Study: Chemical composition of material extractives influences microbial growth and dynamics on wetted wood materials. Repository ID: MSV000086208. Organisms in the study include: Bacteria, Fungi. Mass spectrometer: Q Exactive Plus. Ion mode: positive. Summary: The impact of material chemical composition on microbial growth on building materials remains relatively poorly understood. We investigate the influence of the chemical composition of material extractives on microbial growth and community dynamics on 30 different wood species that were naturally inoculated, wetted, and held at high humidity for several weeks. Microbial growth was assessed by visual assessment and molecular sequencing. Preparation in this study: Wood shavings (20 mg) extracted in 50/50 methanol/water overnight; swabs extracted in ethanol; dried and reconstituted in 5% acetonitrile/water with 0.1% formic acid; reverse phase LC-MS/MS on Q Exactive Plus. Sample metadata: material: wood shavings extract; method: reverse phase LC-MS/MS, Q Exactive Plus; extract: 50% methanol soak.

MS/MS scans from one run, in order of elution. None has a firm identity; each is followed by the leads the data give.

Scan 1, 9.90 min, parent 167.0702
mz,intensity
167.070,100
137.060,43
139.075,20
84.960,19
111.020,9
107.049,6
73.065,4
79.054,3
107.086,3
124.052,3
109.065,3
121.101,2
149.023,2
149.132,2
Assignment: Ion C9H11O3+, likely [M+H]+ of C9H10O3; structure open.
Peaks:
79.054 C6H7+ (loss of C3H4O3)
107.049 C7H7O+ (loss of C2H4O2)
109.065 C7H9O+ (loss of C2H2O2)
137.060 C8H9O2+ (loss of CH2O)
139.075 C8H11O2+ (loss of CO)
167.070 C9H11O3+ (precursor)

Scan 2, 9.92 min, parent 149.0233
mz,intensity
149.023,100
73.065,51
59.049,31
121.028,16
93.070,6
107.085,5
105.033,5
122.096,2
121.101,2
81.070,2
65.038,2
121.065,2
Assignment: Best ion formula, uncertain: C8H5O3+. This scan alone may not settle the call.

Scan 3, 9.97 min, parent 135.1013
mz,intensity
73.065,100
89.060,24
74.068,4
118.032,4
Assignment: Likely 2-(2-Ethoxyethoxy)ethanol, CCOCCOCCO (C6H14O3, [M+H]+). Likely class: Organooxygen compounds.
Peaks:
73.065 C4H9O+ from *CCOCC
89.060 C4H9O2+ (loss of C2H6O)
Possible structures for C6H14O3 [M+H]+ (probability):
2-(2-Ethoxyethoxy)ethanol, CCOCCOCCO: 80%
not listed: 20%

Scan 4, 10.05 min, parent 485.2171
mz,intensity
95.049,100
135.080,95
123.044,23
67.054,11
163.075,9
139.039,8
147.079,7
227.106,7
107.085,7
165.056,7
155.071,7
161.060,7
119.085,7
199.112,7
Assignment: Best ion formula, uncertain: C27H33O8+.
Peaks:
67.054 C5H7+
95.049 C6H7O+
107.085 C8H11+
119.085 C9H11+
123.044 C7H7O2+
135.080 C9H11O+
139.039 C7H7O3+
155.071 C8H11O3+
161.060 C10H9O2+
163.075 C10H11O2+
199.112 C14H15O+
227.106 C15H15O2+

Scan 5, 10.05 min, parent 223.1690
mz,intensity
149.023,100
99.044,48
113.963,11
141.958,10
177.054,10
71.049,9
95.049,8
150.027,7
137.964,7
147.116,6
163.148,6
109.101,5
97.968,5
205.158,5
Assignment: Best ion formula, uncertain: C14H23O2+. Much of the strong signal is not assigned to this ion.

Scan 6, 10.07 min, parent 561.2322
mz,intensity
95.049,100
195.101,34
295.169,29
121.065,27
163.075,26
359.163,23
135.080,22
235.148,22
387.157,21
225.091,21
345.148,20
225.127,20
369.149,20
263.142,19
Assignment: Ion C29H37O11+, likely [M+H]+ of C29H36O11; structure open.
Peaks:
95.049 C6H7O+
121.065 C8H9O+
135.080 C9H11O+
163.075 C10H11O2+
195.101 C11H15O3+
225.091 C15H13O2+
225.127 C16H17O+
235.148 C18H19+
263.142 C19H19O+
295.169 C20H23O2+
Possible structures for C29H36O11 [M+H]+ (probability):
COC(=O)C(O)C1C(C)(C)C(OC(C)=O)C2(O)C(=O)C1(C)C1CCC3(C)C(c4ccoc4)OC(=O)CC3C13OC23: 15%
not listed: 85%

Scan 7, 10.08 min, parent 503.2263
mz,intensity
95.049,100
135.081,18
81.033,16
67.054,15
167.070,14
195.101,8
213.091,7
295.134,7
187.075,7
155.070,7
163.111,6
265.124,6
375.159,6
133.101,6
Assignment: Best ion formula, uncertain: C27H35O9+.
Peaks:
67.054 C5H7+
81.033 C5H5O+
95.049 C6H7O+
133.101 C10H13+
135.081 C9H11O+
155.070 C8H11O3+
163.111 C11H15O+
167.070 C9H11O3+
187.075 C12H11O2+
195.101 C11H15O3+
213.091 C14H13O2+
295.134 C19H19O3+
375.159 C24H23O4+

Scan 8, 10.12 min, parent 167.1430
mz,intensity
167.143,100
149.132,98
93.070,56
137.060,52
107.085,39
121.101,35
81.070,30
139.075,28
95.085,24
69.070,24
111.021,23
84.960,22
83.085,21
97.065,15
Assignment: Ion C11H19O+, likely [M+H]+ of C11H18O; structure open.
Peaks:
69.070 C5H9+ (loss of C6H10O)
81.070 C6H9+ (loss of C5H10O)
83.085 C6H11+ (loss of C5H8O)
93.070 C7H9+ (loss of C4H10O)
95.085 C7H11+ (loss of C4H8O)
97.065 C6H9O+ (loss of C5H10)
107.085 C8H11+ (loss of C3H8O)
121.101 C9H13+ (loss of C2H6O)
149.132 C11H17+ (loss of H2O)
167.143 C11H19O+ (precursor)

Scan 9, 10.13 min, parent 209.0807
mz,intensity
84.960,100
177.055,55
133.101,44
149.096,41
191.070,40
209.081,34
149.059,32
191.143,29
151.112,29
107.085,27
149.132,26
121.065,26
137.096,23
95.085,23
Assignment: Ion formula C11H13O4+; adduct and structure open.
Peaks:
95.085 C7H11+
107.085 C8H11+
121.065 C8H9O+ (loss of C3H4O3)
137.096 C9H13O+ (loss of C2O3)
149.059 C9H9O2+ (loss of C2H4O2)
177.055 C10H9O3+ (loss of CH4O)
191.070 C11H11O3+ (loss of H2O)
209.081 C11H13O4+ (precursor)
Possible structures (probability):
Genipin, COC(=O)C1=COC(O)C2C(CO)=CCC12 as [M+H-H2O]+: 30%
COC(=O)C1=COC2OCC3=CCC1C32 as [M+H]+: 12%
not listed: 58%

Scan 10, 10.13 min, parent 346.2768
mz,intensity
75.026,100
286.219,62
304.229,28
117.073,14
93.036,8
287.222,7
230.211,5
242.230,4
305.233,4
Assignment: Tentative formulas, best first: C19H40NO2S+ (score 0.20, explains 81%). Precursor loses C3H6 to 304.229.

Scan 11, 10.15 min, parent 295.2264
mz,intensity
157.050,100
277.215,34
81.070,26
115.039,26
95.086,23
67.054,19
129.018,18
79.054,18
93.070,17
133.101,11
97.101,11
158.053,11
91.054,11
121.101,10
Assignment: Best ion formula, uncertain: C18H31O3+.
Peaks:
67.054 C5H7+
79.054 C6H7+
81.070 C6H9+
91.054 C7H7+
93.070 C7H9+
95.086 C7H11+
97.101 C7H13+
115.039 C5H7O3+
121.101 C9H13+
133.101 C10H13+
277.215 C18H29O2+ (loss of H2O)

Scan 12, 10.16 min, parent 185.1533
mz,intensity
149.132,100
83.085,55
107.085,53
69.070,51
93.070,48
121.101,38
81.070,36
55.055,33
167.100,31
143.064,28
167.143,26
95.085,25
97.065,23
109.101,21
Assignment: Likely delta-Undecalactone, CCCCCCC1CCCC(=O)O1 or a close isomer (C11H20O2, [M+H]+).
Peaks:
55.055 C4H7+
69.070 C5H9+
81.070 C6H9+
83.085 C6H11+
93.070 C7H9+ (loss of C4H12O2)
95.085 C7H11+ (loss of C4H10O2)
97.065 C6H9O+ (loss of C5H12O)
107.085 C8H11+ (loss of C3H10O2)
109.101 C8H13+ (loss of C3H8O2)
121.101 C9H13+ (loss of C2H8O2)
149.132 C11H17+ (loss of 2 H2O)
167.143 C11H19O+ (loss of H2O)
Possible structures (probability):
delta-Undecalactone, CCCCCCC1CCCC(=O)O1 as [M+H]+: 30%
11-hydroxyundecanoic acid, O=C(O)CCCCCCCCCCO as [M+H-H2O]+: 6%
CCCCCCC1(C)CCC(=O)O1 as [M+H]+: 4%
not listed: 60%

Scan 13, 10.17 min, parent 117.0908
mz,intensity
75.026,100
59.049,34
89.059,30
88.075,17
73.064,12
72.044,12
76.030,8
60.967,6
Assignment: Best ion formula, uncertain: C6H13O2+. This scan alone may not settle the call. Much of the strong signal is not assigned to this ion.

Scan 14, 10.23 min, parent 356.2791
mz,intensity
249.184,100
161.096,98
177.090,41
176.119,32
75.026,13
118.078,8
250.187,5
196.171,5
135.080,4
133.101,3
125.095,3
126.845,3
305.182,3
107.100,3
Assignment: Best ion formula, uncertain: C20H38NO4+.
Peaks:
161.096 C11H13O+
176.119 C12H16O+•
177.090 C11H13O2+

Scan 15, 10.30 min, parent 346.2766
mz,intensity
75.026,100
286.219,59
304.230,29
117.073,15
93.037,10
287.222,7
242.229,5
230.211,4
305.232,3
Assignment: Tentative formulas, best first: C19H40NO2S+ (score 0.66, explains 79%). If right, neutral C19H39NO2S, [M+H]+. Under C19H40NO2S+: main product ions: 304.230 C16H34NO2S+, 286.219 C16H32NOS+, 230.211 C13H28NO2+, 117.073 C6H13S+, 93.037 C3H9OS+, 75.026 C3H7S+. Precursor loses C3H6 to 304.230.

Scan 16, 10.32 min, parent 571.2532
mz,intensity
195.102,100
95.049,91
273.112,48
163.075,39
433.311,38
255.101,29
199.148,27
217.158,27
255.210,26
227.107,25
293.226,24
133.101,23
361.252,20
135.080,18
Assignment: Best ion formula, uncertain: C31H39O10+.
Peaks:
95.049 C6H7O+
133.101 C10H13+
135.080 C9H11O+
163.075 C10H11O2+
195.102 C11H15O3+
199.148 C15H19+
217.158 C15H21O+
227.107 C15H15O2+
255.101 C16H15O3+
255.210 C19H27+
273.112 C16H17O4+
293.226 C22H29+
361.252 C26H33O+

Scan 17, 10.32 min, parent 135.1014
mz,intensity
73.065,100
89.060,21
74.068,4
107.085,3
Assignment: Likely 2-(2-Ethoxyethoxy)ethanol, CCOCCOCCO (C6H14O3, [M+H]+).
Peaks:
73.065 C4H9O+ from *CCOCC
89.060 C4H9O2+ (loss of C2H6O)
Possible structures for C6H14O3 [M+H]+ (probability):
2-(2-Ethoxyethoxy)ethanol, CCOCCOCCO: 80%
not listed: 20%

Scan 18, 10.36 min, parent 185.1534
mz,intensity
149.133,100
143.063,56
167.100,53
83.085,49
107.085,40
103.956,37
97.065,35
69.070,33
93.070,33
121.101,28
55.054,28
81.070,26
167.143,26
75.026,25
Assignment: Ion C11H21O2+, likely [M+H]+ of C11H20O2; structure open.
Peaks:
55.054 C4H7+
69.070 C5H9+
81.070 C6H9+
83.085 C6H11+
93.070 C7H9+ (loss of C4H12O2)
97.065 C6H9O+ (loss of C5H12O)
107.085 C8H11+ (loss of C3H10O2)
121.101 C9H13+ (loss of C2H8O2)
149.133 C11H17+ (loss of 2 H2O)
167.143 C11H19O+ (loss of H2O)

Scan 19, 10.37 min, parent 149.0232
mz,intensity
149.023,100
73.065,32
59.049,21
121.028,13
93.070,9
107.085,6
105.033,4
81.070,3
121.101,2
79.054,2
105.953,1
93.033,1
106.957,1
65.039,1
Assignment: Best ion formula, uncertain: C8H5O3+. This scan alone may not settle the call.

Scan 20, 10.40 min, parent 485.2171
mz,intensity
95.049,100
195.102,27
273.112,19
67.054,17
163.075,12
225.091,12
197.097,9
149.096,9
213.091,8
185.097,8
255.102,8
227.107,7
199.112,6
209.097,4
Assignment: Ion C27H33O8+, likely [M+H]+ of C27H32O8; structure open.
Peaks:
67.054 C5H7+
95.049 C6H7O+
149.096 C10H13O+
163.075 C10H11O2+
185.097 C13H13O+
195.102 C11H15O3+
197.097 C14H13O+
199.112 C14H15O+
213.091 C14H13O2+
225.091 C15H13O2+
227.107 C15H15O2+
255.102 C16H15O3+
273.112 C16H17O4+
Possible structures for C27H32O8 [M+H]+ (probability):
COC(=O)CC1C(C)(C)C(=O)C2CC3(O)C4=CC(=O)OC(c5ccoc5)C4(C)CCC3C1(C)C2=O: 48%
COC(=O)CC1C(C)(C)C(=O)C2(O)CC3C4=CC(=O)OC(c5ccoc5)C4(C)CCC3C1(C)C2=O: 4%
not listed: 48%

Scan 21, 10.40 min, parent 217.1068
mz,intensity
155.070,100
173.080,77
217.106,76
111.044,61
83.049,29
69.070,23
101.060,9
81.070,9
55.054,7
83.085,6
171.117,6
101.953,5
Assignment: [M+H]+ of C10H16O5; best candidate, uncertain: Lactone G (AA-DEG), O=C1CCCCC(=O)OCCOCCO1.
Peaks:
55.054 C4H7+
69.070 C5H9+
81.070 C6H9+
83.049 C5H7O+
83.085 C6H11+
101.060 C5H9O2+
111.044 C6H7O2+
155.070 C8H11O3+ (loss of C2H6O2)
173.080 C8H13O4+ (loss of C2H4O)
217.106 C10H17O5+ (precursor)
Possible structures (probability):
Lactone G (AA-DEG), O=C1CCCCC(=O)OCCOCCO1 as [M+H]+: 66%
bis(2-hydroxyethyl) hexanedioate, O=C(CCCCC(=O)OCCO)OCCO as [M+H-H2O]+: 7%
6-[2-(2-hydroxyethoxy)ethoxy]-6-oxohexanoic acid, O=C(O)CCCCC(=O)OCCOCCO as [M+H-H2O]+: 6%
not listed: 21%

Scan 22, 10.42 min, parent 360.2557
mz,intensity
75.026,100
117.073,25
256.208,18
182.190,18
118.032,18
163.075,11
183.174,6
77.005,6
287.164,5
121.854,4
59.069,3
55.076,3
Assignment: Tentative formulas, best first: C19H38NO3S+ (score 0.85, explains 82%). If right, neutral C19H37NO3S, [M+H]+. Under C19H38NO3S+: main product ions: 256.208 C15H30NS+, 183.174 C12H23O+, 182.190 C12H24N+, 163.075 C10H11O2+, 118.032 C4H8NOS+, 117.073 C6H13S+, 77.005 C2H5OS+, 75.026 C3H7S+.

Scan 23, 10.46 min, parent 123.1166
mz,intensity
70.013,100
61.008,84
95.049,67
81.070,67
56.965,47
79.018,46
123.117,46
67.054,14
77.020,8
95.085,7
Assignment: Best ion formula, uncertain: C9H15+. May be an in-source fragment.

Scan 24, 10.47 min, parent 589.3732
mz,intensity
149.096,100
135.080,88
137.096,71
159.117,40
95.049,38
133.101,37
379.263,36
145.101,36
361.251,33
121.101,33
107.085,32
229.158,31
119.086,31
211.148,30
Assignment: Ion C34H53O8+, likely [M+H]+ of C34H52O8; structure open.
Peaks:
95.049 C6H7O+
107.085 C8H11+
119.086 C9H11+
121.101 C9H13+
133.101 C10H13+
135.080 C9H11O+
137.096 C9H13O+
145.101 C11H13+
149.096 C10H13O+
159.117 C12H15+
211.148 C16H19+
229.158 C16H21O+
379.263 C26H35O2+

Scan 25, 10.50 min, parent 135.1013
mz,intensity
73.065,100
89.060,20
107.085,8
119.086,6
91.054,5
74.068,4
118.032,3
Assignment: Likely 2-(2-Ethoxyethoxy)ethanol, CCOCCOCCO (C6H14O3, [M+H]+).
Peaks:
73.065 C4H9O+ from *CCOCC
89.060 C4H9O2+ (loss of C2H6O)
Possible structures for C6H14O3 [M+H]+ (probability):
2-(2-Ethoxyethoxy)ethanol, CCOCCOCCO: 80%
not listed: 20%

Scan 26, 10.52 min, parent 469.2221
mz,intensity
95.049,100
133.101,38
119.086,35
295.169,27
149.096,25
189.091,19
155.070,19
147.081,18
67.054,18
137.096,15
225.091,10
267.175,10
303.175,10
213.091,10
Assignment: Best ion formula, uncertain: C27H33O7+.
Peaks:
67.054 C5H7+
95.049 C6H7O+
119.086 C9H11+
133.101 C10H13+
137.096 C9H13O+
147.081 C10H11O+
149.096 C10H13O+
155.070 C8H11O3+
189.091 C12H13O2+
213.091 C14H13O2+
225.091 C15H13O2+
267.175 C19H23O+
295.169 C20H23O2+
303.175 C22H23O+

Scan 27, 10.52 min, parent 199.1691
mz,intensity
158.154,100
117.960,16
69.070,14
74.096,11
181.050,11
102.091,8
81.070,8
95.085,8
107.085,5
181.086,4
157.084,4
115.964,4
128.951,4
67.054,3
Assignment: Ion C12H23O2+, likely [M+H]+ of C12H22O2; structure open. Much of the strong signal is not assigned to this ion.

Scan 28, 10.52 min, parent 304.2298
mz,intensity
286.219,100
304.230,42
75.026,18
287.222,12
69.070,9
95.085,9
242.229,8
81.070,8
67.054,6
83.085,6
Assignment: Tentative formulas, best first: C16H34NO2S+ (score 0.87, explains 85%). If right, neutral C16H33NO2S, [M+H]+. Under C16H34NO2S+: fragment formulas: 286.219 C16H32NOS+, 95.085 C7H11+, 83.085 C6H11+, 81.070 C6H9+, 75.026 C3H7S+, 69.070 C5H9+, 67.054 C5H7+. Precursor loses H2O to 286.219.

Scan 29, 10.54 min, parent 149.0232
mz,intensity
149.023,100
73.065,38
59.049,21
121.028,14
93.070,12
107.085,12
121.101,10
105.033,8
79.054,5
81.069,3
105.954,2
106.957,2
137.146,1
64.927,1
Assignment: Best ion formula, uncertain: C8H5O3+. May be an in-source fragment.
